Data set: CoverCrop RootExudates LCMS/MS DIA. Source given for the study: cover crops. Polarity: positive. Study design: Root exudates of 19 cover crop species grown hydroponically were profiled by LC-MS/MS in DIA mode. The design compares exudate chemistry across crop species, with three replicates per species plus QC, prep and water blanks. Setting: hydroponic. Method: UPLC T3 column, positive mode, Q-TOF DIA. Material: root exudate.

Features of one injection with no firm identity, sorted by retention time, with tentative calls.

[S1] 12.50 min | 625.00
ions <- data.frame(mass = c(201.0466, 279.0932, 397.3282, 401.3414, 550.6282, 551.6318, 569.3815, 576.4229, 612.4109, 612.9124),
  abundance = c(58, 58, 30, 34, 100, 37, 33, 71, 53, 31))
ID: Likely siloxane background ion. This scan alone may not settle the call.

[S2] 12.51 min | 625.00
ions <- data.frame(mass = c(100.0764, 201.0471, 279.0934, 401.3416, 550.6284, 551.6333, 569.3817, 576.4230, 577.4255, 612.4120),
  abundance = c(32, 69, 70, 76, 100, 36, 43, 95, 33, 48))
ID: Likely siloxane background ion. This scan alone may not settle the call.

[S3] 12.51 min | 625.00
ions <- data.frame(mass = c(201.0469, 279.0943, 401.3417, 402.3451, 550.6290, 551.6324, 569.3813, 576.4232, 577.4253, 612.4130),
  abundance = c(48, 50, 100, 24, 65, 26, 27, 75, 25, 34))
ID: Likely siloxane background ion. This scan alone may not settle the call.

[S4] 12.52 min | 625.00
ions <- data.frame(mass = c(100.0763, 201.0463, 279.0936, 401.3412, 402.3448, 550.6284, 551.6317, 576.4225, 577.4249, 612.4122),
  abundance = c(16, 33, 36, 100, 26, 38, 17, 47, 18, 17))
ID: Likely siloxane background ion. This scan alone may not settle the call.

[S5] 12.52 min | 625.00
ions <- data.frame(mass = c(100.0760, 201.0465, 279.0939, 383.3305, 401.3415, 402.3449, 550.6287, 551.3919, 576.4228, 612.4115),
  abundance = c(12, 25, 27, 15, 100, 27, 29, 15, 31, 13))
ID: Likely siloxane background ion. This scan alone may not settle the call.

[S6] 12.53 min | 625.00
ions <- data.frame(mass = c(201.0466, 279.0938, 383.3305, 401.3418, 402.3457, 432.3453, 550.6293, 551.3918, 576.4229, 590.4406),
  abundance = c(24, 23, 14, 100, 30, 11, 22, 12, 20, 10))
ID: Likely siloxane background ion. This scan alone may not settle the call.

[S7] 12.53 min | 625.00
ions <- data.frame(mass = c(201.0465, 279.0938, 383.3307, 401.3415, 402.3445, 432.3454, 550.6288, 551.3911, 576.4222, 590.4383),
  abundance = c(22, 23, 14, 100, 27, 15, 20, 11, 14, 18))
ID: Likely siloxane background ion. This scan alone may not settle the call.

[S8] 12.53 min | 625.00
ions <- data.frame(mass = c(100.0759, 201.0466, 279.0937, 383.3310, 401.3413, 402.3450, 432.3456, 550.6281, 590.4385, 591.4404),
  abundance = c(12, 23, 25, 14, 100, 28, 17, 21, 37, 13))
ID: Likely siloxane background ion. This scan alone may not settle the call.

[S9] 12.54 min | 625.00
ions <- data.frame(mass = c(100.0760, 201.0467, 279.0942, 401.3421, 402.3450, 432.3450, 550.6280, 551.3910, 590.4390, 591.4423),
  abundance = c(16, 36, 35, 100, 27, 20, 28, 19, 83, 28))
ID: Likely siloxane background ion. This scan alone may not settle the call.

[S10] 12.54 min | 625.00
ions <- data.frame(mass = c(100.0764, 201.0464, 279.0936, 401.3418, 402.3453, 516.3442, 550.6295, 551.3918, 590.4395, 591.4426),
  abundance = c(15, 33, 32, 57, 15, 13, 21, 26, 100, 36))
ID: Likely siloxane background ion. This scan alone may not settle the call.

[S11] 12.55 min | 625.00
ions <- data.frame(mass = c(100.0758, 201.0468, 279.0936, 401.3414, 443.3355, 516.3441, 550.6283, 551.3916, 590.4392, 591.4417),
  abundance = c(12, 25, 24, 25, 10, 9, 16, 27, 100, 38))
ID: Likely siloxane background ion. This scan alone may not settle the call.

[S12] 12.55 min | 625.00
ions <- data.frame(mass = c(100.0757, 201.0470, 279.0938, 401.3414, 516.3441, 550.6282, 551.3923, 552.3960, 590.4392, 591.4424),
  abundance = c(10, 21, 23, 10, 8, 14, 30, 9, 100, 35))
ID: Likely siloxane background ion. This scan alone may not settle the call.

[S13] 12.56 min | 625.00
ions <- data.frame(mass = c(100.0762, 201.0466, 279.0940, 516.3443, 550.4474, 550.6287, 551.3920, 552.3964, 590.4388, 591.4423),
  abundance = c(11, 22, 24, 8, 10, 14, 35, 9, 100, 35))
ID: Likely siloxane background ion. This scan alone may not settle the call.

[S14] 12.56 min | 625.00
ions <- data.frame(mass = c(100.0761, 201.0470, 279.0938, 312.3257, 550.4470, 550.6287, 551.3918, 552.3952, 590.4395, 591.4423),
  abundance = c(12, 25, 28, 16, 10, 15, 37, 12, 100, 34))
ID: Likely siloxane background ion. This scan alone may not settle the call.

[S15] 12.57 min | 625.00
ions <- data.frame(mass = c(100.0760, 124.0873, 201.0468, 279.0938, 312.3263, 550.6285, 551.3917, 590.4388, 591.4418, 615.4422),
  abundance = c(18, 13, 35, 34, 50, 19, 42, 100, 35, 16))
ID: Likely siloxane background ion. This scan alone may not settle the call.

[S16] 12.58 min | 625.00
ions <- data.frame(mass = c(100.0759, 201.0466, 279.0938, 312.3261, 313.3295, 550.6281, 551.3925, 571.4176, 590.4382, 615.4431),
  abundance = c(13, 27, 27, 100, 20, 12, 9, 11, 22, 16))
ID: Likely siloxane background ion. This scan alone may not settle the call.

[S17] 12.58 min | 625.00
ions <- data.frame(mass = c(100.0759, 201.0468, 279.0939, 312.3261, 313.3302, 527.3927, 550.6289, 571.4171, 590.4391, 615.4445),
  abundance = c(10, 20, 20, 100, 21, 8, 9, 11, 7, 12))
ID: Likely siloxane background ion. This scan alone may not settle the call.

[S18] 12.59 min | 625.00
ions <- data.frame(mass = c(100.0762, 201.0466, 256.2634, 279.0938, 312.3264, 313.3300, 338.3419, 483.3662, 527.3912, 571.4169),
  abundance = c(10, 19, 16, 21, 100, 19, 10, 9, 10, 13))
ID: Likely siloxane background ion. This scan alone may not settle the call.

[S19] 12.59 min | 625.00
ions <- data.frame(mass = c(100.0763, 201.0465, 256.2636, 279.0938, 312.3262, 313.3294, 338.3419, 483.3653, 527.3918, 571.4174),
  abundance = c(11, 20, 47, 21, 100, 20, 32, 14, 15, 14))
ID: Likely siloxane background ion. This scan alone may not settle the call.

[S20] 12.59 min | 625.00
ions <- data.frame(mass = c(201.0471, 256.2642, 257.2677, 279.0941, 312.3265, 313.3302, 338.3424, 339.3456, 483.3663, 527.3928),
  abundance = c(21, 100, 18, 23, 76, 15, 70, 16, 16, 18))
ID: Likely siloxane background ion. This scan alone may not settle the call.

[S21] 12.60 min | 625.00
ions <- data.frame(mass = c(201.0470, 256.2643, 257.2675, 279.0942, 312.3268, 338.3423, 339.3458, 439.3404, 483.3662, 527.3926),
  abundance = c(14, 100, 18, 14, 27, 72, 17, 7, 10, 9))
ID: Likely siloxane background ion. This scan alone may not settle the call.

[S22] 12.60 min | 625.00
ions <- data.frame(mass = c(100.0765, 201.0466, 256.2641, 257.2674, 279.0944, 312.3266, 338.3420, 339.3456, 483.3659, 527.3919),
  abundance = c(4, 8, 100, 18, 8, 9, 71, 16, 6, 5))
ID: Likely siloxane background ion. This scan alone may not settle the call.

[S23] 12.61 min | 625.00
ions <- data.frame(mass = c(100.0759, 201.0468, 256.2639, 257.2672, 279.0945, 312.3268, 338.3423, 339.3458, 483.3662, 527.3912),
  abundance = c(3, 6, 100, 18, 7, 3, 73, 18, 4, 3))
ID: Likely siloxane background ion. This scan alone may not settle the call.

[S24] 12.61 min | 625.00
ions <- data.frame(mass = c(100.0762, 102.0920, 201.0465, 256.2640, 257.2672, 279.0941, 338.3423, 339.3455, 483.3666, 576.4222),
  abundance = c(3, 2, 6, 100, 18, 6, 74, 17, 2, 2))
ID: Likely siloxane background ion. This scan alone may not settle the call.

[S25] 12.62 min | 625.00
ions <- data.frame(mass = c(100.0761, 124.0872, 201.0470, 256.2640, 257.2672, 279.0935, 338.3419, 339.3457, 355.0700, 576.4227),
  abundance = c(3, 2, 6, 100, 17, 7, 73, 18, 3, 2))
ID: Likely siloxane background ion. This scan alone may not settle the call.

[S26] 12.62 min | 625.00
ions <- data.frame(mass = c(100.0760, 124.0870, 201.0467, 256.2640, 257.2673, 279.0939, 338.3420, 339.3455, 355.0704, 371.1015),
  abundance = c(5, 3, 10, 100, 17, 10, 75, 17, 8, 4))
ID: Likely siloxane background ion. This scan alone may not settle the call.

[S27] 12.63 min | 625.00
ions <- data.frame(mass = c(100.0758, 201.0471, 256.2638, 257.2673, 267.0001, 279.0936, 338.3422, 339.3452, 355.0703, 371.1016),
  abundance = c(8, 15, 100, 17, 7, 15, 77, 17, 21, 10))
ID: Likely siloxane background ion. This scan alone may not settle the call.

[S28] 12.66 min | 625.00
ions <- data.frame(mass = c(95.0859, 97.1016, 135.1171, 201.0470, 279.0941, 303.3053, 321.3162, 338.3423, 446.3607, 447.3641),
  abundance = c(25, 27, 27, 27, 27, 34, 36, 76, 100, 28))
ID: Likely siloxane background ion. This scan alone may not settle the call.

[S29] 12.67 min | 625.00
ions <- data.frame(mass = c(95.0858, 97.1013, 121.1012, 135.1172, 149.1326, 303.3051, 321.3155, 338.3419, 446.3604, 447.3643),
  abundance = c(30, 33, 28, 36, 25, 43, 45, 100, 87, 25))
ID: Likely siloxane background ion. This scan alone may not settle the call.

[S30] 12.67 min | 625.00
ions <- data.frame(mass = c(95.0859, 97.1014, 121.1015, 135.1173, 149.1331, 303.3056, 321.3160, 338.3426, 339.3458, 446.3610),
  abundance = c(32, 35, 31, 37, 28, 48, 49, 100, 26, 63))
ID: Likely siloxane background ion. This scan alone may not settle the call.

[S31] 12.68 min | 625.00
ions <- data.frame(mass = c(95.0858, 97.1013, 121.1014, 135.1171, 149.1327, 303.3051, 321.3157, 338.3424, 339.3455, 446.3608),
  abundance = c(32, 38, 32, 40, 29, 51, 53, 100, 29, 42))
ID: Likely siloxane background ion. This scan alone may not settle the call.

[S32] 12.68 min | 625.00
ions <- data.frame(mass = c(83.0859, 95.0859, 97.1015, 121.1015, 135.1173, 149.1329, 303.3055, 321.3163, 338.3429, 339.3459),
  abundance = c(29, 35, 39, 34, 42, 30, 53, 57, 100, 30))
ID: Likely siloxane background ion. This scan alone may not settle the call.

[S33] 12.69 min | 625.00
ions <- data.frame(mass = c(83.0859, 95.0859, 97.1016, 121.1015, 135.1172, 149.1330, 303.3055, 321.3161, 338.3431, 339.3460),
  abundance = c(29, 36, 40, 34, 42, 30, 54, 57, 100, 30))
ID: Likely siloxane background ion. This scan alone may not settle the call.

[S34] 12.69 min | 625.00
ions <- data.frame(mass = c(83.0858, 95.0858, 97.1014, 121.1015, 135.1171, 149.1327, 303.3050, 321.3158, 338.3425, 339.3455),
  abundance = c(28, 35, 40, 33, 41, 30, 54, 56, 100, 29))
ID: Likely siloxane background ion. This scan alone may not settle the call.
